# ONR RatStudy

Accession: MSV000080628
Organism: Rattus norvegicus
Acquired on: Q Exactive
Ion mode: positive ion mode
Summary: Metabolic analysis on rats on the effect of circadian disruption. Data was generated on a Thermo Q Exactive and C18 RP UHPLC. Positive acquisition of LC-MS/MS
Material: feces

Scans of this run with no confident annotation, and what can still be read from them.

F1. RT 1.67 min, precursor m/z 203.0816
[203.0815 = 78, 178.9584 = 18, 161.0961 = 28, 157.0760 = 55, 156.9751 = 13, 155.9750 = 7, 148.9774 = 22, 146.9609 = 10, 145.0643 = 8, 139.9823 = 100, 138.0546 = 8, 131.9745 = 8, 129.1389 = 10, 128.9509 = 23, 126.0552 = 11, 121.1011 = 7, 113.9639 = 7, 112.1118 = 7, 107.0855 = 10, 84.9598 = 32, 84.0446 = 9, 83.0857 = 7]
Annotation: Neutral losses: CH2O2 to 157.0760. Peaks explained: 157.0760 C10H9N2+, 126.0552 C6H8NO2+, 107.0855 C8H11+. Tentative composition C11H11N2O2+. Much of the strong signal is not assigned to this ion.

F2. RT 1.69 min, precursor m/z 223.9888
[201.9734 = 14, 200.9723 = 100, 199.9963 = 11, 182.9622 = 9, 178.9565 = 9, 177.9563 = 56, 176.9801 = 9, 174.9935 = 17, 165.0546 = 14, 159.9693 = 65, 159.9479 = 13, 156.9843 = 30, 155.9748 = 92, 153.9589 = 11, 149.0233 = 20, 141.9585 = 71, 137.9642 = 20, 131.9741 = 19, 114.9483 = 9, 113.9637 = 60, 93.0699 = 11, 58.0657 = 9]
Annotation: Likely inorganic or metal-containing ion.

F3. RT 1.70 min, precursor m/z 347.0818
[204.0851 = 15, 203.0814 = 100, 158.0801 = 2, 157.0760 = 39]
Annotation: Low-mass fragments fit 157.0760 C10H9N2+. Formula candidates: C15H15N4O4S+ (87% of fragment height).

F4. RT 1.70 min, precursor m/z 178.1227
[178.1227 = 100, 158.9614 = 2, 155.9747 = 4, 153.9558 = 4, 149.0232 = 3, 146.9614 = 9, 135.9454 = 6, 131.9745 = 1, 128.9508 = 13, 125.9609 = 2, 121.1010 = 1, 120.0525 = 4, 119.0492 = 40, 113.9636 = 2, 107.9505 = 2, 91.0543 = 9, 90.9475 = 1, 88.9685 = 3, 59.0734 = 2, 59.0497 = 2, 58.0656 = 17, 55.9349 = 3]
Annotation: Neutral losses: C3H9N to 119.0492. [M]+ of C11H16NO; best candidate, uncertain: trimethyl(phenacyl)azanium, C[N+](C)(C)CC(=O)c1ccccc1.
Possible structures for C11H16NO [M]+ (probability): trimethyl(phenacyl)azanium, C[N+](C)(C)CC(=O)c1ccccc1, p=0.62 | something else, p=0.38

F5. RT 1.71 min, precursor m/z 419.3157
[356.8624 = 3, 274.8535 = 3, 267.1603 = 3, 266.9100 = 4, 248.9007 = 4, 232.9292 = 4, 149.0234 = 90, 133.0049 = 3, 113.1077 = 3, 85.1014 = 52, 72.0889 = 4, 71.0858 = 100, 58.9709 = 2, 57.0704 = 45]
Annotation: Ion C26H43O4+, likely [M+H]+ of C26H42O4; structure open.
Possible structures for C26H42O4 [M+H]+ (probability): Diisononyl phthalate, CC(C)CCCCCCOC(=O)c1ccccc1C(=O)OCCCCCCC(C)C, p=0.30 | Bis(3,5,5-trimethylhexyl) phthalate, CC(CCOC(=O)c1ccccc1C(=O)OCCC(C)CC(C)(C)C)CC(C)(C)C, p=0.05 | bis(2,4-dimethylheptyl) benzene-1,2-dicarboxylate, CCCC(C)CC(C)COC(=O)c1ccccc1C(=O)OCC(C)CC(C)CCC, p=0.03 | something else, p=0.62

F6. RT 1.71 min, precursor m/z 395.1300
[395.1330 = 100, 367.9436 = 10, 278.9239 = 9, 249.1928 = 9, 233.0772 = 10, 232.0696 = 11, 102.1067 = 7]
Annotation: Neutral losses: C6H10O5 to 233.0772. Tentatively Syringin, COc1cc(C=CCO)cc(OC)c1OC1OC(CO)C(O)C(O)C1O or a related isomer (C17H24O9, [M+Na]+).

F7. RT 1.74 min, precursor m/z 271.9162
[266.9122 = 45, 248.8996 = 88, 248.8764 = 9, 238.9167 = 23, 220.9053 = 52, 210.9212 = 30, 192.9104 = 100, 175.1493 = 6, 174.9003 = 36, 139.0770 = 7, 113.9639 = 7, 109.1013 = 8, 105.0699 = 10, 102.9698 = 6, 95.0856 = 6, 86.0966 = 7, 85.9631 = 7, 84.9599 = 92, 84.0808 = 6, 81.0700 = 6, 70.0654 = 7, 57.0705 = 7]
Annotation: Likely inorganic or metal-containing ion.

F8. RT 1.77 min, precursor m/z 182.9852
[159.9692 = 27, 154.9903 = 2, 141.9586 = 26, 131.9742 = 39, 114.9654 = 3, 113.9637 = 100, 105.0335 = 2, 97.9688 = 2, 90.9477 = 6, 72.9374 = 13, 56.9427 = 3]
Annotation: Likely inorganic or metal-containing ion.

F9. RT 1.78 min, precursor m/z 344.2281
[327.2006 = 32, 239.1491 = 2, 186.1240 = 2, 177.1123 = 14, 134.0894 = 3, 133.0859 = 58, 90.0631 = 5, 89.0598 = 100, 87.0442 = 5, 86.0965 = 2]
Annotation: Neutral losses: NH3 to 327.2006. [M+NH4]+ of C14H30O8; best candidate, uncertain: heptaethylene glycol, OCCOCCOCCOCCOCCOCCOCCO.
Possible structures for C14H30O8 [M+NH4]+ (probability): heptaethylene glycol, OCCOCCOCCOCCOCCOCCOCCO, p=0.70 | something else, p=0.30

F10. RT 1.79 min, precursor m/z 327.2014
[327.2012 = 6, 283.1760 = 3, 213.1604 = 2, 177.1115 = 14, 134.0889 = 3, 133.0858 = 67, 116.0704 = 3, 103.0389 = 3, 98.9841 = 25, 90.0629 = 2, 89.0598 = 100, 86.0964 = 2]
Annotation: Main product ions: 177.1115 C8H17O4+, 133.0858 C6H13O3+, 89.0598 C4H9O2+. [M+H]+ of C14H30O8, probably heptaethylene glycol, OCCOCCOCCOCCOCCOCCOCCO. Class: Organooxygen compounds.
Possible structures for C14H30O8 [M+H]+ (probability): heptaethylene glycol, OCCOCCOCCOCCOCCOCCOCCO, p=0.80 | something else, p=0.20

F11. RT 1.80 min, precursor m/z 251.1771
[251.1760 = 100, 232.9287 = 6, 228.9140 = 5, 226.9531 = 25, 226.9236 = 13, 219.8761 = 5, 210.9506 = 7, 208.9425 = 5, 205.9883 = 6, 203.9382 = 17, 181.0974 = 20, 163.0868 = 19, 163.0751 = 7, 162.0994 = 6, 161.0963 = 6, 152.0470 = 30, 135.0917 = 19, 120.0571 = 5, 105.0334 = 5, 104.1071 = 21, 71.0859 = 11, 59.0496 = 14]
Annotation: Tentative composition C14H23N2O2+. A better scan would help confirm this.

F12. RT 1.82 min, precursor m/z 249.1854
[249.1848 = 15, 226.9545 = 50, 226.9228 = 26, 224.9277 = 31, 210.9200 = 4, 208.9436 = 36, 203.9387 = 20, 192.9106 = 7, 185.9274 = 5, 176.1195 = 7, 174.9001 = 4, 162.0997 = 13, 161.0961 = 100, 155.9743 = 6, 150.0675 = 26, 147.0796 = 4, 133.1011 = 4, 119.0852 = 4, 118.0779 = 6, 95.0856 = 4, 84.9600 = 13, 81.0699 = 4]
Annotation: Ion C16H25O2+, likely [M+H]+ of C16H24O2; structure open. Much of the strong signal is not assigned to this ion.

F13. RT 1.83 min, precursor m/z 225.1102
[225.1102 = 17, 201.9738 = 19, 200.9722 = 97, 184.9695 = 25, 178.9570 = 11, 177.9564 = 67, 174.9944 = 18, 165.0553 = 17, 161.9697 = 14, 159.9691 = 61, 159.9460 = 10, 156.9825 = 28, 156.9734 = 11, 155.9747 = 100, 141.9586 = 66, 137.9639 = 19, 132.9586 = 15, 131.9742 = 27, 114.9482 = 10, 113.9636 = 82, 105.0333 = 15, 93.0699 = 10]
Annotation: Tentative composition C10H18NaO4+. This spectrum alone may not be enough to confirm it. Much of the strong signal is not assigned to this ion.

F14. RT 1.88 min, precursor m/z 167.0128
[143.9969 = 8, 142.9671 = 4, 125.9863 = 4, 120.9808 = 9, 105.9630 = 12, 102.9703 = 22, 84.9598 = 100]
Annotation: Likely inorganic or metal-containing ion.

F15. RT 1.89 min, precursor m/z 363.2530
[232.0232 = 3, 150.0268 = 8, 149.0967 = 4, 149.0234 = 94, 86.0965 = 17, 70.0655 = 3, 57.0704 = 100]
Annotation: Low-mass fragments fit 86.0965 C5H12N+, 57.0704 C4H9+. Possible markers: 86.0965 (leucine or isoleucine immonium).

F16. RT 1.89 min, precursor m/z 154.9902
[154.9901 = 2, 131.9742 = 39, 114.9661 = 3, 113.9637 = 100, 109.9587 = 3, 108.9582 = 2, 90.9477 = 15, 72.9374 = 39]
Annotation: Likely inorganic or metal-containing ion.

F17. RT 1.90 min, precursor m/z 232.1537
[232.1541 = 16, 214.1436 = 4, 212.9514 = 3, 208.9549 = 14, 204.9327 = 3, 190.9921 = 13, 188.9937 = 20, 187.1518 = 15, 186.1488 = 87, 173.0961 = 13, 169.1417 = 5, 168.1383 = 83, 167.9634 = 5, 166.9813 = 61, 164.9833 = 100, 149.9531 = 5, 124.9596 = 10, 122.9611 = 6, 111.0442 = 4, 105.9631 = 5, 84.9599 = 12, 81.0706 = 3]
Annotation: Neutral losses: CH2O2 to 186.1488, CH2O2 + H2O to 168.1383. Tentative composition C11H22NO4+. Much of the strong signal is not assigned to this ion.

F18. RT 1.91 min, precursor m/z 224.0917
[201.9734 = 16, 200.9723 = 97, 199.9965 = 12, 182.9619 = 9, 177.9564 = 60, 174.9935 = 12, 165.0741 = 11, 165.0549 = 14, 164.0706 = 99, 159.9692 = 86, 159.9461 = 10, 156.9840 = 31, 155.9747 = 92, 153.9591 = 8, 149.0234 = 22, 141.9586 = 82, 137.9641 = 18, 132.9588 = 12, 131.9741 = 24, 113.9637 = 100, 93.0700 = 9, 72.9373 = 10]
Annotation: Likely inorganic or metal-containing ion.

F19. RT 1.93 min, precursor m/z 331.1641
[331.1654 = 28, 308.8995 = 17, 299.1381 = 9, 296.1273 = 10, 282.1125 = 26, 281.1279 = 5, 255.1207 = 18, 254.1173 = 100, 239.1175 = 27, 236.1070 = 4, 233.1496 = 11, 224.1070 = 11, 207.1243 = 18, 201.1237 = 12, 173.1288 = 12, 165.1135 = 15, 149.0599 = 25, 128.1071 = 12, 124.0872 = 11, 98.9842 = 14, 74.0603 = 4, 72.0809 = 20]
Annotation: Tentative composition C18H23N2O4+.

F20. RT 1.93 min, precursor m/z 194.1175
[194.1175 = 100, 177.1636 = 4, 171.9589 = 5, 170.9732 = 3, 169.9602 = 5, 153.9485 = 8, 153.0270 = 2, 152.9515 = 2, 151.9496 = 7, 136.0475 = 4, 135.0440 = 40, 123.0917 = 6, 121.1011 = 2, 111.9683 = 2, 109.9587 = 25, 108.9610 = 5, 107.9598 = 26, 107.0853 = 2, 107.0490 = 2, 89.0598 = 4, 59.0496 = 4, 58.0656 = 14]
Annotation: Neutral losses: C3H9N to 135.0440. Fragments: 135.0440 C8H7O2+, 121.1011 C9H13+, 107.0490 C7H7O+, 59.0496 C3H7O+, 58.0656 C3H8N+. Ion C11H16NO2+, likely [M+H]+ of C11H15NO2; structure open.

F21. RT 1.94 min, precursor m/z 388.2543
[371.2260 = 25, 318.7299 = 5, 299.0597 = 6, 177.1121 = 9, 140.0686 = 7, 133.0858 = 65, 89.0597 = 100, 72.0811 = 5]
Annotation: Neutral losses: NH3 to 371.2260. [M+NH4]+ of C16H34O9, probably Octaethylene glycol, OCCOCCOCCOCCOCCOCCOCCOCCO. Class: Organooxygen compounds.
Possible structures for C16H34O9 [M+NH4]+ (probability): Octaethylene glycol, OCCOCCOCCOCCOCCOCCOCCOCCO, p=0.90 | something else, p=0.10

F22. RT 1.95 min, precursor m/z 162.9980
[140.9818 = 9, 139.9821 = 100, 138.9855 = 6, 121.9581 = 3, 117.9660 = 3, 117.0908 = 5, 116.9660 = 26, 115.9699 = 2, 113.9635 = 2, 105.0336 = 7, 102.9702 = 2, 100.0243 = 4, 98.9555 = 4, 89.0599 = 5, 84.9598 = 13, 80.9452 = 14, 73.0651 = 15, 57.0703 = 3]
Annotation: Likely inorganic or metal-containing ion.
